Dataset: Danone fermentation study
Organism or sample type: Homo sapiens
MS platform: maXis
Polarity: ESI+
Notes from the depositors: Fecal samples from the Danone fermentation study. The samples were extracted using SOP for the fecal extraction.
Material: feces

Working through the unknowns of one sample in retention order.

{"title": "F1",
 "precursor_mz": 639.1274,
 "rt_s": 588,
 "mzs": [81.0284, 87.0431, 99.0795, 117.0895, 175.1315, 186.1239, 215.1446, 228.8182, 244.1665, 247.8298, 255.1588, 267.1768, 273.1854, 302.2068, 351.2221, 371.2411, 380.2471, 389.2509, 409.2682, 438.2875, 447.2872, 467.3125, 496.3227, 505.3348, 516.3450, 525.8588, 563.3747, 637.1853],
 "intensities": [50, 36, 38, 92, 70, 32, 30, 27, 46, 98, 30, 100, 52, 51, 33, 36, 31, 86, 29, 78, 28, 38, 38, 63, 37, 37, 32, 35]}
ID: By mass alone: 99.0795 C6H11O+, 87.0431 C4H7O2+.

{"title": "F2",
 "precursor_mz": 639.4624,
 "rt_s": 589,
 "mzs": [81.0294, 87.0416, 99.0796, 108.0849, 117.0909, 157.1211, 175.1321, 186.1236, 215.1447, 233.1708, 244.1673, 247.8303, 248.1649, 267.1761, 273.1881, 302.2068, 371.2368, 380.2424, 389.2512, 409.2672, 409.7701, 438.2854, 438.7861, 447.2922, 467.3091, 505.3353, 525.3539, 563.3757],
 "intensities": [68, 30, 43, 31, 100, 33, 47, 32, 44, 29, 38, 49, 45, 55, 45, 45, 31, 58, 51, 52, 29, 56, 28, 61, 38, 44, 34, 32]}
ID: By mass alone: 157.1211 C9H17O2+, 99.0796 C6H11O+.

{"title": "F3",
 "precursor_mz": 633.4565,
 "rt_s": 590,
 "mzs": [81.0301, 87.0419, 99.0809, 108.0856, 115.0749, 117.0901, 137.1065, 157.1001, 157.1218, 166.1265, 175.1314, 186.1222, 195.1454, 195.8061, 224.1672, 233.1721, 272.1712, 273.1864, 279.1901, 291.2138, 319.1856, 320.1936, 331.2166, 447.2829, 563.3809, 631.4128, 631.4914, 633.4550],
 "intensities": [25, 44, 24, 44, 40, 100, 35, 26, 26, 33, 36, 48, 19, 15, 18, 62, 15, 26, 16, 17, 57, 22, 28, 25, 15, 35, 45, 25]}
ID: By mass alone: 157.1001 C12H13+, 137.1065 C8H13N2+, 117.0901 C6H13O2+, 115.0749 C6H11O2+.

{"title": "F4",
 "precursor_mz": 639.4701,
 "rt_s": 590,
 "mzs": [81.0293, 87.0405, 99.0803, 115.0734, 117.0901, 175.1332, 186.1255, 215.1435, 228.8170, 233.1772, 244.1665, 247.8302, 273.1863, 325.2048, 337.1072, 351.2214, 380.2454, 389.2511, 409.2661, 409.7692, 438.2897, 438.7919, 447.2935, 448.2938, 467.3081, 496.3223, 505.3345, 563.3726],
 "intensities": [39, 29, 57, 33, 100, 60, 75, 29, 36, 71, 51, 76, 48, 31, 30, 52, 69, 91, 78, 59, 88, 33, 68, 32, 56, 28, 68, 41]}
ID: By mass alone: 117.0901 C6H13O2+, 99.0803 C6H11O+.

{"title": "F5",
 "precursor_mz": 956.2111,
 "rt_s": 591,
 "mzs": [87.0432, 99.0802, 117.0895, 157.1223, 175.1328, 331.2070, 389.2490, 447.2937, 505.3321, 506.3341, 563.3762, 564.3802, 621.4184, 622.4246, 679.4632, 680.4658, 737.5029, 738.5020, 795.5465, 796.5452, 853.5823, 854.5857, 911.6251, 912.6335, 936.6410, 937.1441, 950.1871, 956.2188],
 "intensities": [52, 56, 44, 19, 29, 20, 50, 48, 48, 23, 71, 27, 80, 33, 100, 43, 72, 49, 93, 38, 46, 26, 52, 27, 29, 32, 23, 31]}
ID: By mass alone: 99.0802 C6H11O+, 87.0432 C4H7O2+.

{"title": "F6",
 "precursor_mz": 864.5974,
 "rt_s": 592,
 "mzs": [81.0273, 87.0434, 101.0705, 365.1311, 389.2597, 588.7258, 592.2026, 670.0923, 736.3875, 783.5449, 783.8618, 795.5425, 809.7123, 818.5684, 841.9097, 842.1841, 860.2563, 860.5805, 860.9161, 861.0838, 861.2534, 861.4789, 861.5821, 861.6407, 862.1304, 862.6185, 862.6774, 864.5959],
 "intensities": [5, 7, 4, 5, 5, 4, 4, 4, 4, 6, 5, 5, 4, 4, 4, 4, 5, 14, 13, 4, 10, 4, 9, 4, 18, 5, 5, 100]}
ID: By mass alone: 101.0705 C4H9N2O+, 87.0434 C4H7O2+.

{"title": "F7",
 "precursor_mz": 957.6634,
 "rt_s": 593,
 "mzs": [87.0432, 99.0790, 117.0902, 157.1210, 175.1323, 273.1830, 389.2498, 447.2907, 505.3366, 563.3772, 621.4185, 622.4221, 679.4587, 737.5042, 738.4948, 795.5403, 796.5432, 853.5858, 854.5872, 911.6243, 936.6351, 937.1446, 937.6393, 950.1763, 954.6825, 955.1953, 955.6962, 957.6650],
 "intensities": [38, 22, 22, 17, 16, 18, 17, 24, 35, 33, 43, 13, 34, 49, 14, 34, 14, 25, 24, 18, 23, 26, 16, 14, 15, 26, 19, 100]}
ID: By mass alone: 157.1210 C9H17O2+, 117.0902 C6H13O2+, 87.0432 C4H7O2+.

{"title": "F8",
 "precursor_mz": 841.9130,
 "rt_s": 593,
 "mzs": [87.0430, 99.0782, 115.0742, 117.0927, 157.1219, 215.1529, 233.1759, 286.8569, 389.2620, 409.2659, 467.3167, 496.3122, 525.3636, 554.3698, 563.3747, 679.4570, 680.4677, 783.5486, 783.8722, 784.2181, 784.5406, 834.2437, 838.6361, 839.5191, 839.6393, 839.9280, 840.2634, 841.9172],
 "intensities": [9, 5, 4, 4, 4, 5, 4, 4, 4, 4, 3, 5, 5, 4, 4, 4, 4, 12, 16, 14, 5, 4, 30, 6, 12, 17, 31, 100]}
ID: By mass alone: 115.0742 C6H11O2+, 87.0430 C4H7O2+.
